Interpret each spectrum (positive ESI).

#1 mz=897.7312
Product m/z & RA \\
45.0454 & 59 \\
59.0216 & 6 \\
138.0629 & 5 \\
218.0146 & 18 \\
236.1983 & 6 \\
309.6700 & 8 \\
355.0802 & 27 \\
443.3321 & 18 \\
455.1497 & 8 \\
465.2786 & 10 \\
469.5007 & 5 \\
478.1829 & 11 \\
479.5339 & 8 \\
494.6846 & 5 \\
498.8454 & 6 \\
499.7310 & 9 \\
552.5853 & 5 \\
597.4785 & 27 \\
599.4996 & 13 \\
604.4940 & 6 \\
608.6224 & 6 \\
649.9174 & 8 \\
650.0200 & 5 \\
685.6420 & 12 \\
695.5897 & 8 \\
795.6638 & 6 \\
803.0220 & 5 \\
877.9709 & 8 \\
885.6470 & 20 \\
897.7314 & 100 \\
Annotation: Ion formula probably C55H102KO6+. Another ion of the same compound would help confirm this. RT 10.9 min.

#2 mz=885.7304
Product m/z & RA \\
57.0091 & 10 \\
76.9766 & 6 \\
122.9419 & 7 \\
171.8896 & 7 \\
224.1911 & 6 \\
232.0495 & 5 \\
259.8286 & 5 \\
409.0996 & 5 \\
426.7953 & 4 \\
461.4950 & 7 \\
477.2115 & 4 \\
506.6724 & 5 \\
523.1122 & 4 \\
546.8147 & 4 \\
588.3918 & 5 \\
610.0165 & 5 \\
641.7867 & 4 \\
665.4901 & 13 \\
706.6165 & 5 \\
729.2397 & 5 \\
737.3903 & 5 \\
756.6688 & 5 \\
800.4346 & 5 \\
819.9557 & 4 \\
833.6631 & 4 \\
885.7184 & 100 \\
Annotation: Composition C54H102KO6+; not identified further. Another ion of the same compound would help confirm this. RT 11.0 min.

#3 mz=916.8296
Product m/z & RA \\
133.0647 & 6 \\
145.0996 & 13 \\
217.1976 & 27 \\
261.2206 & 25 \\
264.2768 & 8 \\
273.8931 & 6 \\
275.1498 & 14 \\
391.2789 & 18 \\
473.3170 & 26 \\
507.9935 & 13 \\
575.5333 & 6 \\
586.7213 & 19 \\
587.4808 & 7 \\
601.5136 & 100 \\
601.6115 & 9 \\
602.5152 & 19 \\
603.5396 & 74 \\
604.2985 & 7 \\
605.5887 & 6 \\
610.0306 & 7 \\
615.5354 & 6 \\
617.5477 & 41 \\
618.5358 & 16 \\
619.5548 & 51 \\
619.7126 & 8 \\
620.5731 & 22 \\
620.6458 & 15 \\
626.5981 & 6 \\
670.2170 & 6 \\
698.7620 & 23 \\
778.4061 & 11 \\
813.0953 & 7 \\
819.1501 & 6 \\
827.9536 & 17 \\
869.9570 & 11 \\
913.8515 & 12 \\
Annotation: Ion formula probably C58H110NO6+. RT 11.1 min.

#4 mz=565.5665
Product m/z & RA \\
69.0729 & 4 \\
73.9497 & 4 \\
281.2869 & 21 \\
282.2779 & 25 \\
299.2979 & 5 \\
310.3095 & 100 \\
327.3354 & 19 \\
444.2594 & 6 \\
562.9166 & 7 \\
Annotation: Tentative formulas, best first: C36H73N2O2+, score 0.29. RT 11.3 min.

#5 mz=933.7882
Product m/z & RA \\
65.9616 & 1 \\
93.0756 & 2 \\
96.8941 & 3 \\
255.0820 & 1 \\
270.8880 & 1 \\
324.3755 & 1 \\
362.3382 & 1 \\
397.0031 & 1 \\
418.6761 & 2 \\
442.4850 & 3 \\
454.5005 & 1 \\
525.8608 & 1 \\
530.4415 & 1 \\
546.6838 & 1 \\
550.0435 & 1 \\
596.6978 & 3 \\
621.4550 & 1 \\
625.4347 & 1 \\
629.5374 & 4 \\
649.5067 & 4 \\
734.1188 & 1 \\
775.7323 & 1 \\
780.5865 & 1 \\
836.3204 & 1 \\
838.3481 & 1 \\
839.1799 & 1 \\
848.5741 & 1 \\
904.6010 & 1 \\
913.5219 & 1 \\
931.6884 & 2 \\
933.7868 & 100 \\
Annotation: Composition C59H106NaO6+; not identified further. Another ion of the same compound would help confirm this. RT 11.1 min.

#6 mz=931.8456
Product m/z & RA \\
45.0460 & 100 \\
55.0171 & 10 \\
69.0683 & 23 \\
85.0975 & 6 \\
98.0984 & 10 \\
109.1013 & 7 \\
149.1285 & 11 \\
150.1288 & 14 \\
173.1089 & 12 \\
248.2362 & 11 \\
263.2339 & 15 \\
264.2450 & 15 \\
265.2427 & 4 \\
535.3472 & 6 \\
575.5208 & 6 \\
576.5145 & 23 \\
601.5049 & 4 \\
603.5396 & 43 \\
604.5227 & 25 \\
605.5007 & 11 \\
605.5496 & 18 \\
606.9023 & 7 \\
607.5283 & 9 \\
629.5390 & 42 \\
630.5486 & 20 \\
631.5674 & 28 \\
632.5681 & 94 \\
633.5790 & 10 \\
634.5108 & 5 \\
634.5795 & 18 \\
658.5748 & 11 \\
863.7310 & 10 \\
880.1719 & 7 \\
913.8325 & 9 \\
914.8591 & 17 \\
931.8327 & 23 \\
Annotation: Fragments with one fitting formula: 149.1285 C6H17N2O2+, 109.1013 C8H13+, 55.0171 C3H3O+. RT 11.2 min.

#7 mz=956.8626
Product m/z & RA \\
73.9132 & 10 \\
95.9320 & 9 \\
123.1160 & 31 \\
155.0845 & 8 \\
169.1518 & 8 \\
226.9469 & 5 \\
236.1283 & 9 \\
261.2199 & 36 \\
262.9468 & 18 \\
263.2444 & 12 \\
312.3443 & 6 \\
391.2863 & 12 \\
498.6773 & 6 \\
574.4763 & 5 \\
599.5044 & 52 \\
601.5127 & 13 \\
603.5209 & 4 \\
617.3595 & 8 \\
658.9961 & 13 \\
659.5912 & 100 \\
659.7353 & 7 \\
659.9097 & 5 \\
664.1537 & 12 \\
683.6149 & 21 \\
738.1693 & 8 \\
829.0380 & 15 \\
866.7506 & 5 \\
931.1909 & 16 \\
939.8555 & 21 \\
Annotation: Composition C61H114NO6+; not identified further. RT 11.3 min.

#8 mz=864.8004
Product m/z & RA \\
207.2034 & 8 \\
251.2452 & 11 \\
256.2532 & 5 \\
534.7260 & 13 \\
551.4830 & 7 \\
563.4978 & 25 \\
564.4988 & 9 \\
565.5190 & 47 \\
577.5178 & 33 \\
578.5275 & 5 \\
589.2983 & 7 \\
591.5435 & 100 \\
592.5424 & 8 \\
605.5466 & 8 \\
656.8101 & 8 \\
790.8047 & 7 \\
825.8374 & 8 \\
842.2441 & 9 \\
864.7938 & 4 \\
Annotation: Composition C54H106NO6+; not identified further. RT 11.0 min.

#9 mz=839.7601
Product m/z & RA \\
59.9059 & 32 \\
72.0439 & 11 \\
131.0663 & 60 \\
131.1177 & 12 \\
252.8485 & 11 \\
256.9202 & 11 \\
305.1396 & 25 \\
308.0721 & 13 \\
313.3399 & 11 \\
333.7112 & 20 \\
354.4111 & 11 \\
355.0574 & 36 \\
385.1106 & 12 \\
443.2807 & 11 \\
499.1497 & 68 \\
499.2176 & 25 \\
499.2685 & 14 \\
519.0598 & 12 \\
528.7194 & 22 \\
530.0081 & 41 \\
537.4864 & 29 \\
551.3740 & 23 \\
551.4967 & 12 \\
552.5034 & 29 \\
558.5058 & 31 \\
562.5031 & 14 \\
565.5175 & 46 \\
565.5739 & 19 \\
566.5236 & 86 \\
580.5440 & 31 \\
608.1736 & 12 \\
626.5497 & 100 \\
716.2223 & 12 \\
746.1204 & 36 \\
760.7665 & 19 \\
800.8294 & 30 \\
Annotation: Fragments with one fitting formula: 131.1177 C6H15N2O+, 72.0439 C3H6NO+. RT 11.0 min.

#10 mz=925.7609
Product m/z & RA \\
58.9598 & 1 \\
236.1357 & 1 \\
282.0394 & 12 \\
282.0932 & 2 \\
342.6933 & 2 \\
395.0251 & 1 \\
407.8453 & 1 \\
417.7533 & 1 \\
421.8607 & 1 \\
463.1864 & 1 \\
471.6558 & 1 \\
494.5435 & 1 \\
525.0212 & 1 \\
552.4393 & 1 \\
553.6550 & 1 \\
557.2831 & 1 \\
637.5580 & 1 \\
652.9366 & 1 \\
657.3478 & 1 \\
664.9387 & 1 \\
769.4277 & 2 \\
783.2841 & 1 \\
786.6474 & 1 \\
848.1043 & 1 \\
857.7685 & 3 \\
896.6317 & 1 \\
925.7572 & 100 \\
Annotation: Composition C57H106KO6+; not identified further. Another ion of the same compound would help confirm this. RT 11.2 min.

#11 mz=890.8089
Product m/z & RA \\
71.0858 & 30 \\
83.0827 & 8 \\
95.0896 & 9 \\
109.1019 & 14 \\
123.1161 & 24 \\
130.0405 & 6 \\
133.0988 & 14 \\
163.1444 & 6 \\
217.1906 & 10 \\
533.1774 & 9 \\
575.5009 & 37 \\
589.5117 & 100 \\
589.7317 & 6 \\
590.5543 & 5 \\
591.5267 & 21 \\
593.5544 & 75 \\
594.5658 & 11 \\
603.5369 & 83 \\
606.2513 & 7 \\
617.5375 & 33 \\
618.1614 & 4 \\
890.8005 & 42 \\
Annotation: Fragments with one fitting formula: 123.1161 C9H15+, 109.1019 C8H13+, 71.0858 C5H11+. RT 11.1 min.

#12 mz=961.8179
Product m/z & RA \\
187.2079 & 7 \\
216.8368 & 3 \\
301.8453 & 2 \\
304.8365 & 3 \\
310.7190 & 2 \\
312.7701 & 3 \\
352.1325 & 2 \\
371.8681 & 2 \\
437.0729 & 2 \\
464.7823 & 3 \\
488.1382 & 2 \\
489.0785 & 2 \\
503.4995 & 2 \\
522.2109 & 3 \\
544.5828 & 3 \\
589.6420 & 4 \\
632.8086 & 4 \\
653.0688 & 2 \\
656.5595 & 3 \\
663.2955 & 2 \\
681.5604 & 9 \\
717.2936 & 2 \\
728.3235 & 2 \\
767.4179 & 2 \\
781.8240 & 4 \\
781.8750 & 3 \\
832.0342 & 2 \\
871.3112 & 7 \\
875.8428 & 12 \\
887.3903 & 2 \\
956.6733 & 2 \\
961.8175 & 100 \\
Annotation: Composition C61H110NaO6+; not identified further. Another ion of the same compound would help confirm this. RT 11.3 min.

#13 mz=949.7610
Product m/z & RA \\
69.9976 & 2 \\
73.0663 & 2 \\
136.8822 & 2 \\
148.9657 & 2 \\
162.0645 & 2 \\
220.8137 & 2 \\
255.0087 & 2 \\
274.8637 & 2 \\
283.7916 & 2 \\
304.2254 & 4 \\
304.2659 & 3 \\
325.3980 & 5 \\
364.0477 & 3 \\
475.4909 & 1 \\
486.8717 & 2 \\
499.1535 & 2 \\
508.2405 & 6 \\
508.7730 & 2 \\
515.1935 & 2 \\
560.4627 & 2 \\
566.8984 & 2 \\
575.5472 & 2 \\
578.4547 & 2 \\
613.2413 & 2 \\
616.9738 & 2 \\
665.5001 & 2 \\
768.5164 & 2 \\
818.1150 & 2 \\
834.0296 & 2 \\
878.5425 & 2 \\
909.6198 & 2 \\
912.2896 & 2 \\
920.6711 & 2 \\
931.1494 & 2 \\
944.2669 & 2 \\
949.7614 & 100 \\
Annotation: Composition C59H106KO6+; not identified further. Another ion of the same compound would help confirm this. RT 11.1 min.

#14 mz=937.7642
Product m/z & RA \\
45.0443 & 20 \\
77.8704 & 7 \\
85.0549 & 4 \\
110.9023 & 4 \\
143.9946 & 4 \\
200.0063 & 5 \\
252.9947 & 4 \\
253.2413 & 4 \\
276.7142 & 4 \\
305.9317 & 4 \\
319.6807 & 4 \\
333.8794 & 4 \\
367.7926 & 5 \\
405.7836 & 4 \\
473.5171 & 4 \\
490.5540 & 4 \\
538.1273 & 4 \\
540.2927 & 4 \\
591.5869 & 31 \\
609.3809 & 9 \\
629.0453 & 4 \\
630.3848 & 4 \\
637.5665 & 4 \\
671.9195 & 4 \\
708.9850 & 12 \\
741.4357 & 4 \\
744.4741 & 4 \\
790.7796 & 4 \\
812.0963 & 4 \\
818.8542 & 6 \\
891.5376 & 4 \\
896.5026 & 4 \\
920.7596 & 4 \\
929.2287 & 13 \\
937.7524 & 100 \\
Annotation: Ion formula probably C58H106KO6+. Another ion of the same compound would help confirm this. RT 11.1 min.

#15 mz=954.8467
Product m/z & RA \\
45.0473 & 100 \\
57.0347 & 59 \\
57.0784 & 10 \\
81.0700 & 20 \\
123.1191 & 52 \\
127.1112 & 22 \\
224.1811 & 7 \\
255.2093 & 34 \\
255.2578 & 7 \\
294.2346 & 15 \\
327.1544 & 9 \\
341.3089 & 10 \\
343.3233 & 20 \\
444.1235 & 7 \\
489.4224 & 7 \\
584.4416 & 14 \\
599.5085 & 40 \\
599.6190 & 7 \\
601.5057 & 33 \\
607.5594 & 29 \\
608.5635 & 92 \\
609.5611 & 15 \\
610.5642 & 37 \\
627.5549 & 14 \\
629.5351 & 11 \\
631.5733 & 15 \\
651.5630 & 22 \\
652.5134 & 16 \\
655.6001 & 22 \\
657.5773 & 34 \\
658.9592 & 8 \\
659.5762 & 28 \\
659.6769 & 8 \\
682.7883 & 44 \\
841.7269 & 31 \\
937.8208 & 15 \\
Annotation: Composition C61H112NO6+; not identified further. Class: Glycerolipids. Estimated probability 0.97. RT 10.9 min.
Assigned peaks: 81.0700: C6H9+; 127.1112: C8H15O+; 255.2093: C19H27+; 294.2346: C22H30+•; 341.3089: C24H39N+•; 343.3233: C24H41N+•; 584.4416: C37H60O5+•; 601.5057: C38H67NO4+•; 608.5635: C38H74NO4+; 609.5611: C42H73O2+; 627.5549: C38H75O6+; 629.5351: C40H71NO4+•; 655.6001: C44H79O3+; 841.7269: C54H97O6+; 937.8208: C61H109O6+

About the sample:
Source: Mus musculus
Preparation in this study: Plasma lipidomics by CSH column LC-QTOF (Agilent 6530B), positive mode, MS/MS of pooled samples.
Strain: NOD
Method: CSH lipidomics, positive mode, MS/MS, Agilent 6530B QTOF
Health: diabetic
Material: plasma
Study: Metabolomics Workbench ST000075 - GNPS - Combined Metabolomics and Lipidomics of Type 1 Diabetes (QTOF)
